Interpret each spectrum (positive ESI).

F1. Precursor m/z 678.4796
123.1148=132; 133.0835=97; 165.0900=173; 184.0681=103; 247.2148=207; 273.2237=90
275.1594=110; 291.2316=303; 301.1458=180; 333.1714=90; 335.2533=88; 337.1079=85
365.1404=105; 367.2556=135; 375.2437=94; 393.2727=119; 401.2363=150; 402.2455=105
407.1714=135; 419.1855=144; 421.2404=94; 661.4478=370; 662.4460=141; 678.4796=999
Tentative composition C35H68NO11+. This scan alone may not settle the call. tR 8.1 min.

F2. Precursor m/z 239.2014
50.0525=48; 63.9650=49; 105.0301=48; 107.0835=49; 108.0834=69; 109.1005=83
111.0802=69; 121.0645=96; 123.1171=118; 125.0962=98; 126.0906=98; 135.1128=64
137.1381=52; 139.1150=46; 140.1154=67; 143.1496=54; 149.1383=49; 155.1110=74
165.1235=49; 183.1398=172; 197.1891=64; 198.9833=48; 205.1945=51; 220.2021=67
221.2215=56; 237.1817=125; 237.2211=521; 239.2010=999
Tentative composition C15H27O2+. tR 8.7 min.

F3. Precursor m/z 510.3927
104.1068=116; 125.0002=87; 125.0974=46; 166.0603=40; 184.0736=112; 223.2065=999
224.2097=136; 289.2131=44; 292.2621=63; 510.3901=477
A weak lead: LPC O-18:0, C26H56NO6P, [M+H]+. Confidence 0.61. tR 8.4 min.
Fragment ions: 104.1068 = C5H14NO+; 125.0002 = C2H6O4P+; 125.0974 = C8H13O+; 184.0736 = C5H15NO4P+; 223.2065 = C15H27O+; 510.3901 = precursor

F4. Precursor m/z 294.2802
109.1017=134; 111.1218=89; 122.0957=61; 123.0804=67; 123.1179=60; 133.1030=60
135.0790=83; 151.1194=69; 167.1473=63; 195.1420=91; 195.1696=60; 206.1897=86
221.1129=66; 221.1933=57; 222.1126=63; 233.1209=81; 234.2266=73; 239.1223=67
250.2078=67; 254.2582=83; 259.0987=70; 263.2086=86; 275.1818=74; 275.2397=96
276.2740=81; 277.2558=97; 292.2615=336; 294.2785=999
Tentative composition C19H36NO+. tR 8.2 min.

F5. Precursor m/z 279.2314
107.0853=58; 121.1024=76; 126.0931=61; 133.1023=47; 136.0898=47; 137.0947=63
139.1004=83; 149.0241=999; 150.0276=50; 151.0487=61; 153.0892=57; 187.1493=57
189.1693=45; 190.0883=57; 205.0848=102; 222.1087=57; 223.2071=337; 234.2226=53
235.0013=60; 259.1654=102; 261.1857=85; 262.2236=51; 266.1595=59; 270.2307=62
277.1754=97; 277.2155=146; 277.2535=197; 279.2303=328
Tentative composition C18H31O2+. Some main peaks are unassigned, so the spectrum may be mixed. tR 8.3 min.

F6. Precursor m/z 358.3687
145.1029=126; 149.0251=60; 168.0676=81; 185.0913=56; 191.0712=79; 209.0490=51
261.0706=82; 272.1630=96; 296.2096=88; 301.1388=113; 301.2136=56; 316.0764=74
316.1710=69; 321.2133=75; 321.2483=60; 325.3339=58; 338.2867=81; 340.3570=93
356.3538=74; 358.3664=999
The ion is C22H48NO2+. This scan alone may not settle the call. tR 8.3 min.

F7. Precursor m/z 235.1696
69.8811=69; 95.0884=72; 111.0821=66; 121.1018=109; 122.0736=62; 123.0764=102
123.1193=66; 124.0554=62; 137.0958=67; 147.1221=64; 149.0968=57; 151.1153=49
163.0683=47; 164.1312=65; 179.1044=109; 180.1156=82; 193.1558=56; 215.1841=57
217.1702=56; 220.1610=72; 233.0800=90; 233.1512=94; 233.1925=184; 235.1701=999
Tentative composition C15H23O2+. tR 8.4 min.

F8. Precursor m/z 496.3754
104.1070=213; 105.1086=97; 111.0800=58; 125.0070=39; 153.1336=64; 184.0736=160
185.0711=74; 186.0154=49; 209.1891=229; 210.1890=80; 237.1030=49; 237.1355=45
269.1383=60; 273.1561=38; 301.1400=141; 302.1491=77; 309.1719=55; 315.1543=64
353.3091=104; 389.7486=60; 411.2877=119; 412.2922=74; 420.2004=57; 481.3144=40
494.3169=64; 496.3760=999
C25H55NO6P+; most likely C25H54NO6P as [M+H]+. No structure assigned. tR 8.0 min.

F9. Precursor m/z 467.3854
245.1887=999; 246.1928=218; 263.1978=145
Tentative composition C30H52NaO2+. Confidence 0.85. tR 8.4 min.
Fragment ions: 263.1978 = C15H28NaO2+

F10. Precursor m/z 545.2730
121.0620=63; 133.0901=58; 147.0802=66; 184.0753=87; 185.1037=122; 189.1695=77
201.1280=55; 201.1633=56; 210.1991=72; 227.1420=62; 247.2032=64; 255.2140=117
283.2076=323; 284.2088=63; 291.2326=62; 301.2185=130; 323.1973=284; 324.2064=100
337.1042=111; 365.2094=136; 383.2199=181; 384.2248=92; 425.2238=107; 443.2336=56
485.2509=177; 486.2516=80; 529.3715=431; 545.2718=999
Tentative composition C28H42NaO9+. Confidence 0.55. tR 8.1 min.
Fragment ions: 121.0620 = C6H10NaO+; 147.0802 = C10H11O+; 201.1280 = C14H17O+; 247.2032 = C15H28NaO+; 283.2076 = C20H27O+; 291.2326 = C19H31O2+; 301.2185 = C20H29O2+; 323.1973 = C20H28NaO2+; 365.2094 = C22H30NaO3+; 383.2199 = C22H32NaO4+; 485.2509 = C26H38NaO7+; 545.2718 = precursor

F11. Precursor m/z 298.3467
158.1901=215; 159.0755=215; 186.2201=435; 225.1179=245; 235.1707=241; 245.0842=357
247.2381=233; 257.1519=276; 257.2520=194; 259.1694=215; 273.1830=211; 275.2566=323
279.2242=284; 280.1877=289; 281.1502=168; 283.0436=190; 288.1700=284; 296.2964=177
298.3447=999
The ion is C20H44N+. Some main peaks are unassigned, so the spectrum may be mixed. tR 7.8 min.

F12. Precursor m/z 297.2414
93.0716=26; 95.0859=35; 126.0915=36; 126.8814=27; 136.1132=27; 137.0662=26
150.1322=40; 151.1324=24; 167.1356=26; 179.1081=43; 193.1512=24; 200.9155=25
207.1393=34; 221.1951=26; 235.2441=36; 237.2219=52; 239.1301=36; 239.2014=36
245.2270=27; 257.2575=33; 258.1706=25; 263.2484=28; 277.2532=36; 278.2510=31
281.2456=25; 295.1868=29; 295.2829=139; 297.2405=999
Neutral losses: C2H4O2 to 237.2219. Low-mass fragments fit 95.0859 C7H11+. No confident formula. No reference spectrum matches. tR 8.3 min.

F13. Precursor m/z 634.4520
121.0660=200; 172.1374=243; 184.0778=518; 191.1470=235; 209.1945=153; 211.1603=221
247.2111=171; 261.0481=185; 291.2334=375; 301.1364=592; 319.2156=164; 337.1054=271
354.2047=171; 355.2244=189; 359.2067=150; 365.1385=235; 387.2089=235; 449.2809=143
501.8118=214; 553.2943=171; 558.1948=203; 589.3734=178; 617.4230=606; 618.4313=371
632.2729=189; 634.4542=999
Tentative composition C33H64NO10+. This scan alone may not settle the call. tR 8.0 min.

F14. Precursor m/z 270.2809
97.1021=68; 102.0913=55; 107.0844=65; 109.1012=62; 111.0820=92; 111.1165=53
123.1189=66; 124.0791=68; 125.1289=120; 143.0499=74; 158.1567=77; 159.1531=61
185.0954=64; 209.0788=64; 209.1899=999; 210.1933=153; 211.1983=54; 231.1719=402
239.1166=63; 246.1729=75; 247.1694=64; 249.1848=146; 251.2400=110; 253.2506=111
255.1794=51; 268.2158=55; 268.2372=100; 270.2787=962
The ion is C17H36NO+. This scan alone may not settle the call. Some main peaks are unassigned, so the spectrum may be mixed. tR 8.2 min.

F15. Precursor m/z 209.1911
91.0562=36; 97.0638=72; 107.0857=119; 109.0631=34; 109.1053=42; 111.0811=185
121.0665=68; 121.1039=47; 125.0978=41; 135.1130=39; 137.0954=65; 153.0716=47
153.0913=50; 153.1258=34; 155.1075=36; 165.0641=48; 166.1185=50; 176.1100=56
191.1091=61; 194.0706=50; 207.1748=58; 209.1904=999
The ion is C14H25O+. This scan alone may not settle the call. tR 8.4 min.

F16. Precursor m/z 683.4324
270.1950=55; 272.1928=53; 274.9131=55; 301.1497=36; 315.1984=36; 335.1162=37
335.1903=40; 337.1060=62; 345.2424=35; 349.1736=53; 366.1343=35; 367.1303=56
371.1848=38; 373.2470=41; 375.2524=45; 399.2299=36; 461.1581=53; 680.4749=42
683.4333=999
Tentative composition C35H64NaO11+. Another ion of the same compound would help confirm this. tR 7.9 min.

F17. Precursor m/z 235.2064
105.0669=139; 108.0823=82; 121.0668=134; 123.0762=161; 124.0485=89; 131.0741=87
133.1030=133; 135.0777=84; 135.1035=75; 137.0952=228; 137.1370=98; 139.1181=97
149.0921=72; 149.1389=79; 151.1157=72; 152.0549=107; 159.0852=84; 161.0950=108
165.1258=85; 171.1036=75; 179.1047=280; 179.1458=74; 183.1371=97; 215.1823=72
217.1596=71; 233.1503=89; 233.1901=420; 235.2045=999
Tentative composition C16H27O+. tR 8.3 min.

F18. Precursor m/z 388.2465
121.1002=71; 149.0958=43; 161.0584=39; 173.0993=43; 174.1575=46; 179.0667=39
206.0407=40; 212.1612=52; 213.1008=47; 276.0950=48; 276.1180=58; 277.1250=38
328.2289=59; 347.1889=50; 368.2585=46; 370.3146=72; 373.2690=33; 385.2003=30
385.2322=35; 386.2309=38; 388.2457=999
The ion is C21H35NNaO4+. Another ion of the same compound would help confirm this. tR 8.7 min.

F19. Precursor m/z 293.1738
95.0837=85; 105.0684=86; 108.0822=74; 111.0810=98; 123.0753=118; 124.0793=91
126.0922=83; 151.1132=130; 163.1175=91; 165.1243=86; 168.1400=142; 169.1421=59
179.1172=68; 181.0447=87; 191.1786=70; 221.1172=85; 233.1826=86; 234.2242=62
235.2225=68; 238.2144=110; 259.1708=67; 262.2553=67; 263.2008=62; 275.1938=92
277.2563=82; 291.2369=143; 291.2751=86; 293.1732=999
Tentative composition C17H25O4+. This scan alone may not settle the call. tR 8.2 min.

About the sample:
Source: Tunicata
Acquired on: Bruker Maxis qTOF
Preparation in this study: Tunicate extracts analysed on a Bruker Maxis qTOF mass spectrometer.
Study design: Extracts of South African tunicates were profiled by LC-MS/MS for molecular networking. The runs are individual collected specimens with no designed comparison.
Method: Bruker Maxis qTOF
Material: tunicate extract
Setting: South Africa marine collection
Data set: South African Tunicate Collection
